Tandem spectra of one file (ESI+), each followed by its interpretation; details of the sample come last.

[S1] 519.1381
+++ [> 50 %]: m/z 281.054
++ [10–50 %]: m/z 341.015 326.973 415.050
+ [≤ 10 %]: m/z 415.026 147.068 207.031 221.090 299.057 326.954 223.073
Reads as siloxane background ion. RT 630 s.

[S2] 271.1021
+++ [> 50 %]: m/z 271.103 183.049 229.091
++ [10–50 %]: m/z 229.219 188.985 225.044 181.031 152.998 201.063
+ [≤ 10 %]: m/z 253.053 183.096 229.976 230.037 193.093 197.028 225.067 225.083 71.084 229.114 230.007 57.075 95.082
Mass differences fit C2H2O to 229.091. RT 631 s.

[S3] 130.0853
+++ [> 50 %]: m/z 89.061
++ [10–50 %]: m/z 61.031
Ion formula probably C6H12NO2+. This scan alone may not settle the call. RT 632 s.
Annotated peaks: 89.061: C4H9O2+ (C2H3N lost)

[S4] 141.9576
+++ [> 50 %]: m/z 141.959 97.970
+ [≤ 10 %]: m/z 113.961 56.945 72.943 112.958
Reads as inorganic or metal-containing ion. RT 632 s.

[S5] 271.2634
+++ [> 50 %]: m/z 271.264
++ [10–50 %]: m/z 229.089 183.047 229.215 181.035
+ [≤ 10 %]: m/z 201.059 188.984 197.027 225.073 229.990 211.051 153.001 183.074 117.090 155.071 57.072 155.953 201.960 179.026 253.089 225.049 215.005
Ion formula probably C17H35O2+. RT 633 s.

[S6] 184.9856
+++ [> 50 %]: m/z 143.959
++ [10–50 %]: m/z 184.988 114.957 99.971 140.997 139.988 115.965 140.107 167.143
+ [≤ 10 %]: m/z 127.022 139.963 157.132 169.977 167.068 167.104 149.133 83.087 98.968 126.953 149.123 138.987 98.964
Reads as inorganic or metal-containing ion. RT 633 s.

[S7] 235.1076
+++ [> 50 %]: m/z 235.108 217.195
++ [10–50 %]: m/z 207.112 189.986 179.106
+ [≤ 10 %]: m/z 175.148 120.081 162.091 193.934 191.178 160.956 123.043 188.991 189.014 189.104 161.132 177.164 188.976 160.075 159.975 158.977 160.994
Ion formula probably C12H15N2O3+. RT 634 s.

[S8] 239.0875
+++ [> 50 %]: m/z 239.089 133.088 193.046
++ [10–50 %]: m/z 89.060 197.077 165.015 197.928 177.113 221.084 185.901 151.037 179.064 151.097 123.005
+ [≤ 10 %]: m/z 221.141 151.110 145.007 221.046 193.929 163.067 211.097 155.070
Mass differences fit C2H2O to 197.077, C2H6O to 193.046. RT 634 s.

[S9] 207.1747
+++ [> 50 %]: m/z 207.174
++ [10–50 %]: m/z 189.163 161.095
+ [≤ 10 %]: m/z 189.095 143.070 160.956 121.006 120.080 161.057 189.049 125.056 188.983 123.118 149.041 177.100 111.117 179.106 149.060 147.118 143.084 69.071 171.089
Fragments with one fitting formula: 147.118 C11H15+, 123.118 C9H15+, 111.117 C8H15+, 69.071 C5H9+. RT 635 s.

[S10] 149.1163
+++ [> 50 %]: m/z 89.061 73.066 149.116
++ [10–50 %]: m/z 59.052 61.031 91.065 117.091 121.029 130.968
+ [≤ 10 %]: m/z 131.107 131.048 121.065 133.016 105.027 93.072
Mass differences fit CH4O to 117.091. Fragments with one fitting formula: 89.061 C4H9O2+. Possible markers: 89.061 (polyethylene glycol unit). RT 636 s.

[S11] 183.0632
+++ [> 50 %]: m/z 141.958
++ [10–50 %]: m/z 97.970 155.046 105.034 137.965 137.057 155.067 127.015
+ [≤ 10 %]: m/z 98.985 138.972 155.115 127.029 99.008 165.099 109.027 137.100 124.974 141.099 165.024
Ion formula probably C7H12NaO4+. RT 645 s.

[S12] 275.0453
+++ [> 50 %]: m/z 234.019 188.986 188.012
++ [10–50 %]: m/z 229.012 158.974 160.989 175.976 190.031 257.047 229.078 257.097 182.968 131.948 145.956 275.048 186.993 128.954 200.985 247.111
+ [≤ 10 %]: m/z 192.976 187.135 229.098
Reads as metal adduct ion. RT 646 s.

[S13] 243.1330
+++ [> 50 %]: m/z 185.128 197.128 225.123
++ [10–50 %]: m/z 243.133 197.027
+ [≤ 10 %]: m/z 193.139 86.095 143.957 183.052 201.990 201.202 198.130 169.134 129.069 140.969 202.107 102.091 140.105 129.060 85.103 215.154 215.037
Mass differences fit H2O to 225.123, CH2O2 to 197.128. RT 651 s.

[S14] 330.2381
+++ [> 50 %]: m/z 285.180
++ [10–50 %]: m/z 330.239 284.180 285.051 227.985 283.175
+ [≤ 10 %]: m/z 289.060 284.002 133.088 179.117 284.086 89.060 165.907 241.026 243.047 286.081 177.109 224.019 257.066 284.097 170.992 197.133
Ion formula probably C16H32N3O4+. This scan alone may not settle the call. RT 653 s.

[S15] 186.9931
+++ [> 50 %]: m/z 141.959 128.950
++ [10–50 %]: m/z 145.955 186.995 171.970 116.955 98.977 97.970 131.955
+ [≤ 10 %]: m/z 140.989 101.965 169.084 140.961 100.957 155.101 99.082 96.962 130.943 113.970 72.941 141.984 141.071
Reads as inorganic or metal-containing ion. RT 668 s.

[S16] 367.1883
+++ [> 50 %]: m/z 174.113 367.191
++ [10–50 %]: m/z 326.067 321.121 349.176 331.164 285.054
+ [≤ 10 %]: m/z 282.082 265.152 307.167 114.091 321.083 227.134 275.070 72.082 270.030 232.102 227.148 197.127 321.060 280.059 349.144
Ion formula probably C18H27N2O6+. RT 669 s.
Annotated peaks: 114.091: C6H12NO+; 174.113: C8H16NO3+; 307.167: C16H23N2O4+ (C2H4O2 lost); 321.121: C16H19NO6+•; 331.164: C18H23N2O4+ (2 H2O lost); 349.176: C18H25N2O5+ (H2O lost); 367.191: C18H27N2O6+ (precursor)
Chance of each structure for C18H26N2O6 [M+H]+: 0.10 CCOC(=O)c1c(C)[nH]c(C(=O)OCC(=O)N2CC(C)OC(C)C2)c1C; 0.90 other

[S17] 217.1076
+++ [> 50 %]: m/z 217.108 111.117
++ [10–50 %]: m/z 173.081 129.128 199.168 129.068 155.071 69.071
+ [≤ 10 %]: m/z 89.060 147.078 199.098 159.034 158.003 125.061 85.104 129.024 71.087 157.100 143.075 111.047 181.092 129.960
Ion formula probably C10H17O5+. This spectrum alone may not be enough to confirm it. RT 669 s.
Annotated peaks: 89.060: C4H9O2+; 111.117: C8H15+; 125.061: C7H9O2+ (C3H8O3 lost); 129.128: C8H17O+ (C2O4 lost); 155.071: C8H11O3+ (C2H6O2 lost); 173.081: C8H13O4+ (C2H4O lost); 199.098: C10H15O4+ (H2O lost); 217.108: C10H17O5+ (precursor)
Chance of each structure: 0.23 Lactone G (AA-DEG), O=C1CCCCC(=O)OCCOCCO1 as [M+H]+; 0.07 bis(2-hydroxyethyl) hexanedioate, O=C(CCCCC(=O)OCCO)OCCO as [M+H-H2O]+; 0.03 6-[2-(2-hydroxyethoxy)ethoxy]-6-oxohexanoic acid, O=C(O)CCCCC(=O)OCCOCCO as [M+H-H2O]+; 0.67 other

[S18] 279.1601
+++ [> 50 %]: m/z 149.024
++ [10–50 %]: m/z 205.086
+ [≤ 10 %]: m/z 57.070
[M+H]+ of C16H22O4; probably Dibutyl phthalate, CCCCOC(=O)c1ccccc1C(=O)OCCCC or a near isomer. RT 670 s.
Annotated peaks: 149.024: C8H5O3+; 205.086: C12H13O3+ (C4H10O lost)
Chance of each structure for C16H22O4 [M+H]+: 0.78 Dibutyl phthalate, CCCCOC(=O)c1ccccc1C(=O)OCCCC; 0.07 Diisobutyl phthalate, CC(C)COC(=O)c1ccccc1C(=O)OCC(C)C; 0.15 other

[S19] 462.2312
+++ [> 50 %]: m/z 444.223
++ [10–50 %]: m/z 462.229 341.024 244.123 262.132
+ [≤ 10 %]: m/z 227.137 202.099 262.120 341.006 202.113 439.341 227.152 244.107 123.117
C20H33N5NaO6+; most likely C20H33N5O6 as [M+Na]+. No structure assigned. Class: Polypeptides. Another ion of the same compound would help confirm this. RT 673 s.
Annotated peaks: 202.099: C11H12N3O+; 262.120: C13H16N3O3+; 262.132: C12H16N5O2+; 444.223: C20H31N5NaO5+ (H2O lost); 462.229: C20H33N5NaO6+ (precursor)

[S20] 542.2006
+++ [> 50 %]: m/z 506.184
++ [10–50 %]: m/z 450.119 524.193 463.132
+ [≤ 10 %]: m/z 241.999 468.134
Mass differences fit H2O to 524.193, 2 H2O to 506.184. RT 676 s.

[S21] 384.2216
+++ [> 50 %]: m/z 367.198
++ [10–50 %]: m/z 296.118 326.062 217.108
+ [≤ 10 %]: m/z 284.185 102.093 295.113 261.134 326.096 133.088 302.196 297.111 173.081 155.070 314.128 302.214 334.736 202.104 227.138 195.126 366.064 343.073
Mass differences fit NH3 to 367.198. Fragments with one fitting formula: 102.093 C5H12NO+. RT 677 s.

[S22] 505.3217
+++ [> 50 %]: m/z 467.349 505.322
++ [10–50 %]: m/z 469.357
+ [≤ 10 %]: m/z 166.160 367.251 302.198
Ion formula probably C22H49O12+. Another ion of the same compound would help confirm this. Some main peaks are unassigned, so the spectrum may be mixed. RT 681 s.

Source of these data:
Instrument: TripleTOF 5600
Run type: medium control
Treatment: 5.13 M NaCl
Method: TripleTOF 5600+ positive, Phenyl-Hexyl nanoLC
Material: culture medium
Title: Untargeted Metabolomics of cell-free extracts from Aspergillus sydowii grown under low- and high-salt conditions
